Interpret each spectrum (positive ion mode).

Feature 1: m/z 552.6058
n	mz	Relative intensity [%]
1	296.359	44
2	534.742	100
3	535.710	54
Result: Tentative composition C37H78NO+. This scan alone may not settle the call. It comes off at 77.1 min.

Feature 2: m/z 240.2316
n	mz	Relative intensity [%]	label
1	98.096	1
2	100.112	26	C6H14N+
3	123.117	2	C9H15+
4	141.127	3	C9H17O+ loss of C6H13N
5	164.143	2
6	180.174	1
7	181.169	17
8	240.231	100	C15H30NO+ precursor
Result: Tentative composition C15H30NO+. Estimated probability 0.64. It comes off at 77.8 min.

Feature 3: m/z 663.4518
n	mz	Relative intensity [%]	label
1	439.202	5	C26H32O4P+
2	495.264	73	C30H40O4P+
3	551.327	100	C34H48O4P+
4	607.389	50	C38H56O4P+ loss of C4H8
5	663.452	9	C42H64O4P+ precursor
Result: Likely Tris(2,4-di-tert-butylphenyl)phosphate, CC(C)(C)c1ccc(OP(=O)(Oc2ccc(C(C)(C)C)cc2C(C)(C)C)Oc2ccc(C(C)(C)C)cc2C(C)(C)C)c(C(C)(C)C)c1 or a close isomer (C42H63O4P, [M+H]+). Likely class: Organic phosphoric acids and derivatives. Estimated probability 0.75. It comes off at 77.6 min.
Candidates for C42H63O4P [M+H]+, with the chance of each: Tris(2,4-di-tert-butylphenyl)phosphate, CC(C)(C)c1ccc(OP(=O)(Oc2ccc(C(C)(C)C)cc2C(C)(C)C)Oc2ccc(C(C)(C)C)cc2C(C)(C)C)c(C(C)(C)C)c1: 0.49; tris(3,5-ditert-butylphenyl) phosphate, CC(C)(C)c1cc(OP(=O)(Oc2cc(C(C)(C)C)cc(C(C)(C)C)c2)Oc2cc(C(C)(C)C)cc(C(C)(C)C)c2)cc(C(C)(C)C)c1: 0.04; other: 0.47

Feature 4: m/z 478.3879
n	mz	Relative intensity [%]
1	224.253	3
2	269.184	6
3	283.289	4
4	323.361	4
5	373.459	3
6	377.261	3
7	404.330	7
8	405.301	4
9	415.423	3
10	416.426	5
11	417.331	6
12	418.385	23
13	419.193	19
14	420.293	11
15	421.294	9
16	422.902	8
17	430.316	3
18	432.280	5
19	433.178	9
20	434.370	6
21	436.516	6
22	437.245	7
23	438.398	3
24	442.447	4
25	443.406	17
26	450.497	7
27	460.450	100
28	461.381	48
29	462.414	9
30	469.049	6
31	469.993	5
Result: Tentative composition C29H52NO4+. It comes off at 77.4 min.

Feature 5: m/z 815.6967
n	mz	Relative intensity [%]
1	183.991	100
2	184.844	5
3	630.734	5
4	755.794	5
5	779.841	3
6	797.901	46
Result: Tentative composition C47H96N2O6P+. Estimated probability 0.57. It comes off at 78.2 min.

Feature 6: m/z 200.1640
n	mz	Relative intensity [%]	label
1	98.096	15	C6H12N+
2	116.107	81	C6H14NO+ loss of C5H8O
3	139.122	32
4	140.106	11	C8H14NO+ loss of C3H8O
5	140.126	18
6	158.117	100	C8H16NO2+ loss of C3H6
7	200.164	37	C11H22NO2+ precursor
Result: C11H22NO2+; most likely C11H21NO2 as [M+H]+. No structure assigned. Estimated probability 0.74. It comes off at 77.2 min.

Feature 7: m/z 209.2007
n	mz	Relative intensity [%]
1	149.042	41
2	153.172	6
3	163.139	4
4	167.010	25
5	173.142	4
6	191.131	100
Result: The ion is C13H25N2+. This scan alone may not settle the call. Much of the strong signal is not assigned to this ion. It comes off at 77.2 min.

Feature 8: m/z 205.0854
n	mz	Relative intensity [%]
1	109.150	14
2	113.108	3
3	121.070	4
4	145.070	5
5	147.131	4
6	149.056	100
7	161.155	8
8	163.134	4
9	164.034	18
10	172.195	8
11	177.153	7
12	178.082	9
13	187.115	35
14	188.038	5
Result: Tentative composition C12H13O3+. This scan alone may not settle the call. Much of the strong signal is not assigned to this ion. It comes off at 77.5 min.

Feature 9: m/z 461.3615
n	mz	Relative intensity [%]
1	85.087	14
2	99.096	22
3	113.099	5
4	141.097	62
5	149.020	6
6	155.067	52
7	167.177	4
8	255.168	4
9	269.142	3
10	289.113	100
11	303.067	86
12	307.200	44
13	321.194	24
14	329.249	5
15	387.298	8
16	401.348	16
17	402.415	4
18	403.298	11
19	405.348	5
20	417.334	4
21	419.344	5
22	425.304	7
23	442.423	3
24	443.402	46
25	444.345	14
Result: Tentative composition C29H49O4+. This scan alone may not settle the call. Much of the strong signal is not assigned to this ion. It comes off at 77.8 min.

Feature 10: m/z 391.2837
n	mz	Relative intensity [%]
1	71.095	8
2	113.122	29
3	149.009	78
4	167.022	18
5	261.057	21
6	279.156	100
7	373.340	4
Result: Tentative composition C24H39O4+. Much of the strong signal is not assigned to this ion. It comes off at 78.3 min.

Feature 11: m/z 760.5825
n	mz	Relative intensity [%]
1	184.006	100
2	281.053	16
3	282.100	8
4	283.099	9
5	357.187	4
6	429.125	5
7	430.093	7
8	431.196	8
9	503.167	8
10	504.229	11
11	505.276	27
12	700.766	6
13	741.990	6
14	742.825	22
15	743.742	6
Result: Tentative composition C42H83NO8P+. Likely class: Glycerophospholipids. Estimated probability 0.84. It comes off at 77.5 min.

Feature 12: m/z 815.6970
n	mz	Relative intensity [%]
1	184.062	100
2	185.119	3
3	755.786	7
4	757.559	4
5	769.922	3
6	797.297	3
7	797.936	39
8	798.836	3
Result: Tentative composition C47H96N2O6P+. It comes off at 77.1 min.

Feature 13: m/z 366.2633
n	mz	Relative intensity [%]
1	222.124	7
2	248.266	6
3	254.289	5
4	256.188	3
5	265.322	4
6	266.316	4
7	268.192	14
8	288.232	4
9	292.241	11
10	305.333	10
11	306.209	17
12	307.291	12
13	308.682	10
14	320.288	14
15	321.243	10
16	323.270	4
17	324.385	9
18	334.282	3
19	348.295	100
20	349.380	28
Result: Tentative composition C21H36NO4+. This scan alone may not settle the call. Much of the strong signal is not assigned to this ion. It comes off at 77.0 min.

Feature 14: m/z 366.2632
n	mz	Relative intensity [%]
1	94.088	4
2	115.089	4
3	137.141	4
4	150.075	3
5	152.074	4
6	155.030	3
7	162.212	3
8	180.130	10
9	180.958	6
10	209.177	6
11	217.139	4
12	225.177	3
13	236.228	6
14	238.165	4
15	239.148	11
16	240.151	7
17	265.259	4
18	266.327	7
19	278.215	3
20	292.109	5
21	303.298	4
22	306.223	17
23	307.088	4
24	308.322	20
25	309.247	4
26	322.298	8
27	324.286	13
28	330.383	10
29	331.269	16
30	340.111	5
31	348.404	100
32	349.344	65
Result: Tentative composition C21H36NO4+. This scan alone may not settle the call. Much of the strong signal is not assigned to this ion. It comes off at 78.0 min.

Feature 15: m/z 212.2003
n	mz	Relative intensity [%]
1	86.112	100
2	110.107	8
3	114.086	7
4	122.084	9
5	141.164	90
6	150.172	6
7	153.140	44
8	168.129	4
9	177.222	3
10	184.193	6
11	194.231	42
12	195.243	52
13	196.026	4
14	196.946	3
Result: Tentative composition C13H26NO+. Much of the strong signal is not assigned to this ion. It comes off at 77.9 min.

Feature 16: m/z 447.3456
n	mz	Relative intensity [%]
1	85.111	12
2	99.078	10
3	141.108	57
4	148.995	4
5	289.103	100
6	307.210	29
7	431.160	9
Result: Tentative composition C28H47O4+. Much of the strong signal is not assigned to this ion. It comes off at 77.1 min.

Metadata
Organism: Homo sapiens
Acquired on: LTQ Orbitrap Velos
Sample metadata: method: lipidomics LC-MS/MS, HSST3 column, positive mode; material: primary lung fibroblasts; time: 12 h; treatment: mock infection (control)
Study: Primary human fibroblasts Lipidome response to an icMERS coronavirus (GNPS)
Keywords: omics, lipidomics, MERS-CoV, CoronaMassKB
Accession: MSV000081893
